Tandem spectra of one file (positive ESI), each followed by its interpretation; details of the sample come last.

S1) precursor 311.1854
W up to 4%: 181.122; 311.186 [C17H27O5+ precursor] | M 4 to 15%: 111.044 [C6H7O2+]; 153.055 [C8H9O3+ (C9H18O2 lost)]; 181.049 [C9H9O4+ (C8H18O lost)]; 191.107 [C12H15O2+ (C5H12O3 lost)]; 255.123; 293.175 | VS over 50%: 209.117 [C12H17O3+ (C5H10O2 lost)]; 237.112 [C13H17O4+ (C4H10O lost)]
Interpretation: Best ion formula, uncertain: C17H27O5+. tR 551 s.

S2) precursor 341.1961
W up to 4%: 159.080; 205.122 | M 4 to 15%: 83.050 [C5H7O+]; 101.060 [C5H9O2+]; 119.071 [C5H11O3+]; 161.081 [C7H13O4+ (C11H16O2 lost)]; 285.133 | S 15 to 50%: 149.060 [C9H9O2+ (C9H20O4 lost)]; 163.112 [C11H15O+ (C7H14O5 lost)]; 323.185 | VS over 50%: 107.050 [C7H7O+]; 267.123
Interpretation: C18H29O6+; most likely C18H28O6 as [M+H]+. No structure assigned. Class: Benzene and substituted derivatives. tR 560 s.
Chance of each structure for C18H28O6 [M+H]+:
CC(C)(C)c1cc(CCC(=O)OCC(CO)(CO)CO)ccc1O (in silico) (0.21)
other (0.79)

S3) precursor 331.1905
M 4 to 15%: 81.070 [C6H9+]; 93.070 [C7H9+]; 95.086 [C7H11+]; 107.086 [C8H11+]; 119.086 [C9H11+]; 121.102 [C9H13+]; 133.102 [C10H13+ (C10H14O4 lost)]; 145.101 [C11H13+ (C9H14O4 lost)]; 149.096 [C10H13O+ (C10H14O3 lost)]; 157.101 [C12H13+ (C8H14O4 lost)]; 159.117 [C12H15+ (C8H12O4 lost)]; 163.148 [C12H19+ (C8H8O4 lost)]; 169.101 [C13H13+ (C7H14O4 lost)]; 171.117 [C13H15+ (C7H12O4 lost)]; 173.097 [C12H13O+ (C8H14O3 lost)]; 174.993; 176.989; 181.158 [C12H21O+ (C8H6O3 lost)]; 183.117 [C14H15+ (C6H12O4 lost)]; 197.133 [C15H17+ (C5H10O4 lost)]; 211.112 [C15H15O+ (C5H12O3 lost)]; 213.128 [C15H17O+ (C5H10O3 lost)]; 225.164 [C17H21+ (C3H6O4 lost)]; 229.123 [C15H17O2+ (C5H10O2 lost)]; 253.158; 257.118 [C16H17O3+ (C4H10O lost)]; 267.174; 271.169; 285.185 [C19H25O2+ (CH2O2 lost)]; 295.170 [C20H23O2+ (2 H2O lost)]; 299.164 [C19H23O3+ (CH4O lost)] | S 15 to 50%: 87.045 [C4H7O2+]; 115.039 [C5H7O3+]; 313.180 [C20H25O3+ (H2O lost)] | VS over 50%: 98.985; 331.191 [C20H27O4+ precursor]
Interpretation: The ion is C20H27O4+. tR 561 s.

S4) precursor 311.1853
W up to 4%: 181.122 | M 4 to 15%: 111.044 [C6H7O2+]; 153.055 [C8H9O3+ (C9H18O2 lost)]; 181.050 [C9H9O4+ (C8H18O lost)]; 191.107 [C12H15O2+ (C5H12O3 lost)]; 255.123 [C13H19O5+ (C4H8 lost)]; 265.181 [C16H25O3+ (CH2O2 lost)]; 293.175 [C17H25O4+ (H2O lost)]; 311.188 [C17H27O5+ precursor] | VS over 50%: 209.117 [C12H17O3+ (C5H10O2 lost)]; 237.112 [C13H17O4+ (C4H10O lost)]
Interpretation: C17H27O5+; most likely C17H26O5 as [M+H]+. No structure assigned. tR 563 s.

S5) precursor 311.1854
W up to 4%: 111.044; 149.096; 150.100; 181.123; 265.181; 294.178 | M 4 to 15%: 153.055 [C8H9O3+ (C9H18O2 lost)]; 181.050 [C9H9O4+ (C8H18O lost)]; 191.107 [C12H15O2+ (C5H12O3 lost)]; 192.110; 255.123 [C13H19O5+ (C4H8 lost)]; 293.176 [C17H25O4+ (H2O lost)] | S 15 to 50%: 266.183 | VS over 50%: 209.117 [C12H17O3+ (C5H10O2 lost)]; 237.112 [C13H17O4+ (C4H10O lost)]
Interpretation: C17H27O5+; most likely C17H26O5 as [M+H]+. No structure assigned. tR 569 s.

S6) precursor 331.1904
M 4 to 15%: 119.086 [C9H11+]; 123.117 [C9H15+]; 145.101 [C11H13+ (C9H14O4 lost)]; 147.117 [C11H15+ (C9H12O4 lost)]; 157.101 [C12H13+ (C8H14O4 lost)]; 159.117 [C12H15+ (C8H12O4 lost)]; 163.076 [C10H11O2+ (C10H16O2 lost)]; 169.101 [C13H13+ (C7H14O4 lost)]; 195.118 [C15H15+ (C5H12O4 lost)]; 197.133 [C15H17+ (C5H10O4 lost)]; 211.148 [C16H19+ (C4H8O4 lost)]; 214.131; 225.127; 227.143 [C16H19O+ (C4H8O3 lost)]; 237.127; 253.160 [C18H21O+ (C2H6O3 lost)]; 296.174 | S 15 to 50%: 107.086 [C8H11+]; 109.102 [C8H13+]; 151.112 [C10H15O+ (C10H12O3 lost)]; 165.091 [C10H13O2+ (C10H14O2 lost)]; 166.095; 171.117 [C13H15+ (C7H12O4 lost)]; 183.116; 185.133 [C14H17+ (C6H10O4 lost)]; 209.133 [C16H17+ (C4H10O4 lost)]; 213.128 [C15H17O+ (C5H10O3 lost)]; 229.123 [C15H17O2+ (C5H10O2 lost)]; 255.138 [C17H19O2+ (C3H8O2 lost)]; 267.174 [C19H23O+ (CH2O2 + H2O lost)]; 271.170 [C18H23O2+ (C2H4O2 lost)]; 285.185; 295.169; 313.180 [C20H25O3+ (H2O lost)] | VS over 50%: 314.183; 331.191 [C20H27O4+ precursor]
Interpretation: The ion is C20H27O4+. tR 570 s.

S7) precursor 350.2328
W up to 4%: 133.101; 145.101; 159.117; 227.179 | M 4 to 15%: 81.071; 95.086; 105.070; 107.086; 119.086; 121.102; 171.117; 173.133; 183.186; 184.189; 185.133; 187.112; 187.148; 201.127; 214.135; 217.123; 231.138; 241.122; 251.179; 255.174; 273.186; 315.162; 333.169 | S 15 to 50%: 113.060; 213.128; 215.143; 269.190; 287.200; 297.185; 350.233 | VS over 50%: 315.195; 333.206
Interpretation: C20H32NO4+; most likely C20H28O4 as [M+NH4]+. No structure assigned. tR 570 s.

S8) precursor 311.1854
W up to 4%: 81.070; 95.086; 163.112; 181.123 | M 4 to 15%: 111.044 [C6H7O2+]; 153.055 [C8H9O3+ (C9H18O2 lost)]; 181.050 [C9H9O4+ (C8H18O lost)]; 191.107 [C12H15O2+ (C5H12O3 lost)]; 237.131; 255.123; 279.138; 293.176 [C17H25O4+ (H2O lost)] | VS over 50%: 209.117 [C12H17O3+ (C5H10O2 lost)]; 237.109
Interpretation: C17H27O5+; most likely C17H26O5 as [M+H]+. No structure assigned. tR 578 s.

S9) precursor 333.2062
S 15 to 50%: 81.070 [C6H9+]; 83.086 [C6H11+]; 93.070 [C7H9+]; 96.089; 97.065 [C6H9O+]; 109.102 [C8H13+]; 119.086 [C9H11+]; 121.102 [C9H13+]; 133.101 [C10H13+]; 137.096 [C9H13O+ (C11H16O3 lost)]; 145.102 [C11H13+ (C9H16O4 lost)]; 149.096 [C10H13O+ (C10H16O3 lost)]; 157.101 [C12H13+ (C8H16O4 lost)]; 159.117 [C12H15+ (C8H14O4 lost)]; 171.117 [C13H15+ (C7H14O4 lost)]; 173.133 [C13H17+ (C7H12O4 lost)]; 185.096 [C13H13O+ (C7H16O3 lost)]; 185.132 [C14H17+ (C6H12O4 lost)]; 192.183; 195.102 [C11H15O3+ (C9H14O lost)]; 199.148 [C15H19+ (C5H10O4 lost)]; 227.143 [C16H19O+ (C4H10O3 lost)]; 241.196 [C18H25+ (C2H4O4 lost)]; 269.190 [C19H25O+ (CH2O2 + H2O lost)]; 273.149 [C17H21O3+ (C3H8O lost)]; 273.184; 287.201 [C19H27O2+ (CH2O2 lost)]; 297.185; 301.144; 315.159 | VS over 50%: 95.086 [C7H11+]; 107.086 [C8H11+]; 135.117 [C10H15+ (C10H14O4 lost)]; 136.120; 315.196 [C20H27O3+ (H2O lost)]; 333.207 [C20H29O4+ precursor]
Interpretation: C20H29O4+; most likely C20H28O4 as [M+H]+. No structure assigned. tR 579 s.

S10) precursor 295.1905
M 4 to 15%: 81.071 [C6H9+]; 83.050 [C5H7O+]; 91.055 [C7H7+]; 93.071 [C7H9+]; 95.050 [C6H7O+]; 95.086 [C7H11+]; 105.071 [C8H9+ (C9H18O4 lost)]; 109.102 [C8H13+ (C9H14O4 lost)]; 123.117 [C9H15+ (C8H12O4 lost)]; 135.117 [C10H15+ (C7H12O4 lost)]; 137.060 [C8H9O2+ (C9H18O2 lost)]; 147.117 [C11H15+ (C6H12O4 lost)]; 165.055 [C9H9O3+ (C8H18O lost)]; 165.092 [C10H13O2+ (C7H14O2 lost)]; 249.186 [C16H25O2+ (CH2O2 lost)]; 277.181 [C17H25O3+ (H2O lost)] | S 15 to 50%: 83.086 [C6H11+]; 101.024 [C4H5O3+ (C13H22O lost)]; 107.086 [C8H11+ (C9H16O4 lost)]; 115.039 [C5H7O3+ (C12H20O lost)]; 119.086 [C9H11+ (C8H16O4 lost)]; 121.102 [C9H13+ (C8H14O4 lost)]; 133.101 [C10H13+ (C7H14O4 lost)]; 137.096 [C9H13O+ (C8H14O3 lost)]; 139.112 [C9H15O+ (C8H12O3 lost)]; 161.096 [C11H13O+ (C6H14O3 lost)]; 175.112 [C12H15O+ (C5H12O3 lost)]; 179.107 [C11H15O2+ (C6H12O2 lost)]; 193.123 [C12H17O2+ (C5H10O2 lost)]; 203.106; 207.101; 221.154 [C14H21O2+ (C3H6O2 lost)]; 239.127; 263.165 [C16H23O3+ (CH4O lost)] | VS over 50%: 85.029 [C4H5O2+]; 221.117
Interpretation: C17H27O4+; most likely C17H26O4 as [M+H]+. No structure assigned. tR 582 s.

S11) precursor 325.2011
M 4 to 15%: 81.071 [C6H9+]; 93.071 [C7H9+]; 95.086 [C7H11+]; 105.070 [C8H9+]; 107.050 [C7H7O+]; 107.086 [C8H11+]; 109.065 [C7H9O+]; 109.102 [C8H13+]; 115.039 [C5H7O3+]; 119.086 [C9H11+]; 121.102 [C9H13+]; 127.076 [C7H11O2+ (C11H18O3 lost)]; 135.117 [C10H15+ (C8H14O5 lost)]; 145.102 [C11H13+ (C7H16O5 lost)]; 147.117 [C11H15+ (C7H14O5 lost)]; 149.096 [C10H13O+ (C8H16O4 lost)]; 159.117 [C12H15+ (C6H14O5 lost)]; 163.111; 167.071 [C9H11O3+ (C9H18O2 lost)]; 173.097 [C12H13O+ (C6H16O4 lost)]; 173.133 [C13H17+ (C5H12O5 lost)]; 177.092 [C11H13O2+ (C7H16O3 lost)]; 181.123 [C11H17O2+ (C7H12O3 lost)]; 191.107 [C12H15O2+ (C6H14O3 lost)]; 219.175 [C15H23O+ (C3H6O4 lost)]; 223.131; 247.170 [C16H23O2+ (C2H6O3 lost)]; 251.126; 269.139 [C14H21O5+ (C4H8 lost)]; 293.176 [C17H25O4+ (CH4O lost)]; 307.157 | S 15 to 50%: 265.180 [C16H25O3+ (C2H4O2 lost)]; 279.196 [C17H27O3+ (CH2O2 lost)]; 307.191 [C18H27O4+ (H2O lost)] | VS over 50%: 209.117 [C12H17O3+ (C6H12O2 lost)]; 237.112 [C13H17O4+ (C5H12O lost)]
Interpretation: C18H29O5+; most likely C18H28O5 as [M+H]+. No structure assigned. tR 584 s.

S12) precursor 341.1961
M 4 to 15%: 85.065 [C5H9O+]; 109.102 [C8H13+]; 113.024 [C5H5O3+]; 121.102 [C9H13+]; 143.086 [C11H11+ (C7H18O6 lost)]; 147.081 [C10H11O+ (C8H18O5 lost)]; 195.118 [C15H15+ (C3H14O6 lost)]; 197.097; 197.135; 263.143; 281.117; 323.200 | S 15 to 50%: 81.071 [C6H9+]; 93.071 [C7H9+]; 95.086 [C7H11+]; 97.065 [C6H9O+]; 105.070 [C8H9+]; 107.086 [C8H11+]; 109.065 [C7H9O+]; 119.086 [C9H11+]; 121.065 [C8H9O+]; 133.101 [C10H13+]; 143.071 [C7H11O3+ (C11H18O3 lost)]; 157.102 [C12H13+ (C6H16O6 lost)]; 161.096 [C11H13O+ (C7H16O5 lost)]; 191.106; 197.154 [C12H21O2+ (C6H8O4 lost)]; 235.096; 235.149; 253.107 [C13H17O5+ (C5H12O lost)]; 267.123 [C14H19O5+ (C4H10O lost)]; 281.154; 295.170; 323.164 | VS over 50%: 149.096 [C10H13O+ (C8H16O5 lost)]; 207.101 [C12H15O3+ (C6H14O3 lost)]
Interpretation: Best ion formula, uncertain: C18H29O6+. tR 587 s.

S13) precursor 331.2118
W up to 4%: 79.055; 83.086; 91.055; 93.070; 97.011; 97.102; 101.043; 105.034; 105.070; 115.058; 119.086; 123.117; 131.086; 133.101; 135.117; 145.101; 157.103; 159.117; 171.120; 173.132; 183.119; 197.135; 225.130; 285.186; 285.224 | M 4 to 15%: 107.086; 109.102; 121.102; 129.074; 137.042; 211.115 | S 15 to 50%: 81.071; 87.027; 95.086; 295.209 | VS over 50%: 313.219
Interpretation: The ion is C17H31O6+. This scan alone may not settle the call. Much of the strong signal is not assigned to this ion. tR 588 s.

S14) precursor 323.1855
M 4 to 15%: 83.050 [C5H7O+]; 93.070 [C7H9+]; 95.086 [C7H11+]; 107.086 [C8H11+]; 109.065 [C7H9O+]; 109.102 [C8H13+]; 121.102 [C9H13+]; 123.081 [C8H11O+]; 133.102 [C10H13+ (C8H14O5 lost)]; 135.081 [C9H11O+ (C9H16O4 lost)]; 147.081 [C10H11O+ (C8H16O4 lost)]; 149.096 [C10H13O+ (C8H14O4 lost)]; 157.102 [C12H13+ (C6H14O5 lost)]; 163.111 [C11H15O+ (C7H12O4 lost)]; 171.117 [C13H15+ (C5H12O5 lost)]; 172.141; 175.075 [C11H11O2+ (C7H16O3 lost)]; 185.133 [C14H17+ (C4H10O5 lost)]; 193.124 [C12H17O2+ (C6H10O3 lost)]; 207.102 [C12H15O3+ (C6H12O2 lost)]; 217.087; 235.096; 245.154 [C16H21O2+ (C2H6O3 lost)]; 249.112 [C14H17O4+ (C4H10O lost)]; 263.165 [C16H23O3+ (C2H4O2 lost)]; 273.149 [C17H21O3+ (CH6O2 lost)]; 287.165 [C18H23O3+ (2 H2O lost)]; 291.160 [C17H23O4+ (CH4O lost)] | S 15 to 50%: 115.039 [C5H7O3+]; 141.091 [C8H13O2+ (C10H14O3 lost)]; 153.091 [C9H13O2+ (C9H14O3 lost)]; 197.153 [C12H21O2+ (C6H6O3 lost)]; 211.060 [C10H11O5+ (C8H16 lost)]; 222.158; 267.123 [C14H19O5+ (C4H8 lost)] | VS over 50%: 127.039 [C6H7O3+ (C12H20O2 lost)]
Interpretation: C18H27O5+; most likely C18H26O5 as [M+H]+. No structure assigned. tR 592 s.

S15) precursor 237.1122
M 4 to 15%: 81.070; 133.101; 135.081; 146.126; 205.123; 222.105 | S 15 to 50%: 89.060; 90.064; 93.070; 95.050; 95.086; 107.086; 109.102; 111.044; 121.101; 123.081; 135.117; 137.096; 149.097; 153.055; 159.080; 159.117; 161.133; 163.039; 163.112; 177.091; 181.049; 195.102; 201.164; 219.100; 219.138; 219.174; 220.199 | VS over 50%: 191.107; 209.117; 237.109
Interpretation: Mass differences fit CO to 209.117, CH2O2 to 191.107, C4H8 to 181.049, C2H4O2 to 177.091. Small ions: 161.133 C12H17+, 159.117 C12H15+, 153.055 C8H9O3+, 149.097 C10H13O+, 135.117 C10H15+, 135.081 C9H11O+, 133.101 C10H13+, 123.081 C8H11O+, 121.101 C9H13+, 111.044 C6H7O2+, 109.102 C8H13+, 107.086 C8H11+, 95.086 C7H11+, 95.050 C6H7O+, 93.070 C7H9+, 89.060 C4H9O2+, 81.070 C6H9+. Commonly read as 89.060 (polyethylene glycol unit), though other structures fit. Formula: undetermined. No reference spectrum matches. tR 594 s.

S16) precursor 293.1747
M 4 to 15%: 81.071 [C6H9+]; 93.070 [C7H9+]; 95.086 [C7H11+ (C10H14O4 lost)]; 105.070 [C8H9+ (C9H16O4 lost)]; 107.086 [C8H11+ (C9H14O4 lost)]; 109.102 [C8H13+ (C9H12O4 lost)]; 111.045 [C6H7O2+ (C11H18O2 lost)]; 111.081 [C7H11O+ (C10H14O3 lost)]; 119.086 [C9H11+ (C8H14O4 lost)]; 121.101 [C9H13+ (C8H12O4 lost)]; 123.081 [C8H11O+ (C9H14O3 lost)]; 125.060 [C7H9O2+ (C10H16O2 lost)]; 133.101 [C10H13+ (C7H12O4 lost)]; 139.076 [C8H11O2+ (C9H14O2 lost)]; 145.101 [C11H13+ (C6H12O4 lost)]; 149.096 [C10H13O+ (C7H12O3 lost)]; 153.054 [C8H9O3+ (C9H16O lost)]; 159.117 [C12H15+ (C5H10O4 lost)]; 163.112 [C11H15O+ (C6H10O3 lost)]; 173.097 [C12H13O+ (C5H12O3 lost)]; 181.123 [C11H17O2+ (C6H8O2 lost)]; 187.148 [C14H19+ (C3H6O4 lost)]; 195.102 [C11H15O3+ (C6H10O lost)]; 215.144 [C15H19O+ (C2H6O3 lost)]; 219.102 [C13H15O3+ (C4H10O lost)]; 233.153; 247.170 [C16H23O2+ (CH2O2 lost)]; 261.150 [C16H21O3+ (CH4O lost)]; 265.180 [C16H25O3+ (CO lost)]; 275.164 [C17H23O3+ (H2O lost)]; 275.200 | S 15 to 50%: 181.050 [C9H9O4+ (C8H16 lost)]; 191.107 [C12H15O2+ (C5H10O2 lost)]; 293.176 [C17H25O4+ precursor] | VS over 50%: 209.117 [C12H17O3+ (C5H8O lost)]; 237.112 [C13H17O4+ (C4H8 lost)]
Interpretation: C17H25O4+; most likely C17H24O4 as [M+H]+. No structure assigned. tR 595 s.

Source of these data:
Source given for the study: environmental samples
Acquired on: Q Exactive
This injection: setting: California Current Ecosystem, open ocean; extract: solid-phase extraction, PPL cartridge; material: seawater dissolved organic matter
Title: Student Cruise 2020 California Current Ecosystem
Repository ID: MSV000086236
